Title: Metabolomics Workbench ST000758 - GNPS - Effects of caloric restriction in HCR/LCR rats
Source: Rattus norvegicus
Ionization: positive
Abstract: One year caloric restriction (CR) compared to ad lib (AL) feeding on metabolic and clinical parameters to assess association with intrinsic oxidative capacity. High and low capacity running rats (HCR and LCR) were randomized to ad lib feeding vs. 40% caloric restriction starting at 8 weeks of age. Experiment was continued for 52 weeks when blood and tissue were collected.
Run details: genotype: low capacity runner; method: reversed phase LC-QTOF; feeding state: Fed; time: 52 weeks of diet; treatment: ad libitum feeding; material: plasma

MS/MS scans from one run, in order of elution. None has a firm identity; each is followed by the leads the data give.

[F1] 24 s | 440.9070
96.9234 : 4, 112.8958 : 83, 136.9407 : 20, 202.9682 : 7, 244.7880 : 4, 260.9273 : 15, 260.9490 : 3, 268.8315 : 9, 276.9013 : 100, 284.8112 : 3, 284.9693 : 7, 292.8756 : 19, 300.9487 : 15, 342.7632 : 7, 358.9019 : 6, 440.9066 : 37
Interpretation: Likely inorganic or metal-containing ion. Estimated probability 0.80.

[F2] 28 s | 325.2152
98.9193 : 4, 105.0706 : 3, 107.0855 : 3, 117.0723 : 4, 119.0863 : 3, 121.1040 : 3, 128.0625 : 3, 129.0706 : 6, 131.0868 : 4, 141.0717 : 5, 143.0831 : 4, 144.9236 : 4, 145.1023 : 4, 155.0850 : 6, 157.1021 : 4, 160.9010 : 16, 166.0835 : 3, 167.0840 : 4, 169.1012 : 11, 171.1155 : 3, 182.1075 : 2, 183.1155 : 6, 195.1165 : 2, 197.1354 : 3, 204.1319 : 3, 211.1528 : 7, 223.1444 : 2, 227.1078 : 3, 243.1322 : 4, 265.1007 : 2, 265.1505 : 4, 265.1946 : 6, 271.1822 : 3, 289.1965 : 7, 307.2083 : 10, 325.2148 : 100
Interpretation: Ion formula C22H29O2+; adduct and structure open.

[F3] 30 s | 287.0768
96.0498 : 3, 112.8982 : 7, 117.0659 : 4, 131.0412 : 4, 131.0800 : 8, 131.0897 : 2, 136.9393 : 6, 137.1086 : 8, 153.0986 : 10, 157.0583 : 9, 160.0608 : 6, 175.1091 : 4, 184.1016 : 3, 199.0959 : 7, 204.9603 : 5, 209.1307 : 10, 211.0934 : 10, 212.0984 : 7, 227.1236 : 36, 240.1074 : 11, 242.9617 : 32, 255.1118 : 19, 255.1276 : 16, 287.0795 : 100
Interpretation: Small ions: 117.0659 C4H9N2O2+. No confident formula. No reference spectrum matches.

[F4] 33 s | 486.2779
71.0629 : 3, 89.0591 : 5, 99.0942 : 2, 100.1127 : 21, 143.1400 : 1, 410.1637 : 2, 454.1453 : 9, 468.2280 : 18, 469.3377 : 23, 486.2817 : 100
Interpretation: Small ions: 100.1127 C6H14N+, 89.0591 C4H9O2+. Possible markers: 89.0591 (polyethylene glycol unit). No confident formula. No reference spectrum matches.

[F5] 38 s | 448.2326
129.0538 : 4, 133.0649 : 95 [C9H9O+], 147.0655 : 4, 151.0770 : 5, 279.1222 : 21 [C15H19O5+], 297.1318 : 100, 413.1855 : 4, 413.3004 : 4, 431.2058 : 53 [C24H31O7+ (loss of NH3)], 431.3142 : 5, 448.2268 : 7
Interpretation: C24H34NO7+; most likely C24H30O7 as [M+NH4]+. No structure assigned. Estimated probability 0.97.

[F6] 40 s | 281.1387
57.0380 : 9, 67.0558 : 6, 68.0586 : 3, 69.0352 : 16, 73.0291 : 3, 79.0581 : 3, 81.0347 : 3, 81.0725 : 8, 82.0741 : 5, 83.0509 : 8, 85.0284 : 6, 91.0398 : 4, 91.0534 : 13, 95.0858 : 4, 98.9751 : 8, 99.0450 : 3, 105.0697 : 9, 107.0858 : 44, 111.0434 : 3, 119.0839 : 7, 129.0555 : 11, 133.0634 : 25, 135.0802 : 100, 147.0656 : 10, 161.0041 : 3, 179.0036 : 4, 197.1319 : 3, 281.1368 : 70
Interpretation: Small ions: 129.0555 C6H9O3+, 107.0858 C8H11+, 105.0697 C8H9+, 85.0284 C4H5O2+. Formula candidates: C15H21O5+ 0.39. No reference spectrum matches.

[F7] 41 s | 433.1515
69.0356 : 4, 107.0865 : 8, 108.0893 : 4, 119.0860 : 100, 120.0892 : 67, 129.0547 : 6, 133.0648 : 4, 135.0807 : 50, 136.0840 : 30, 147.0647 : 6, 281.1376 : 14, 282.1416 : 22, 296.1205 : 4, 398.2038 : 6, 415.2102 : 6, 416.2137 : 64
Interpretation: Small ions: 119.0860 C9H11+, 107.0865 C8H11+. No confident formula. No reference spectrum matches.

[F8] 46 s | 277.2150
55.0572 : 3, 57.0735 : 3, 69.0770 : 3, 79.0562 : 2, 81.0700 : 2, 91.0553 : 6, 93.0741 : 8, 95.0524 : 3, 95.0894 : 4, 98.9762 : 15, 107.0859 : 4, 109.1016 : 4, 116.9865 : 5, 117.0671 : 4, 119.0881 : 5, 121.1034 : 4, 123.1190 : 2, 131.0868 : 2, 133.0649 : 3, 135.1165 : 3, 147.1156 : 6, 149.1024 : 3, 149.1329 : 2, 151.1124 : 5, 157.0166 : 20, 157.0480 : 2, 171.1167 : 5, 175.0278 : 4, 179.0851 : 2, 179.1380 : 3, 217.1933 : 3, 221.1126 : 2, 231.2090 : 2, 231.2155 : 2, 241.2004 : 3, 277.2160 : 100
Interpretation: Ion formula C18H29O2+; adduct and structure open.
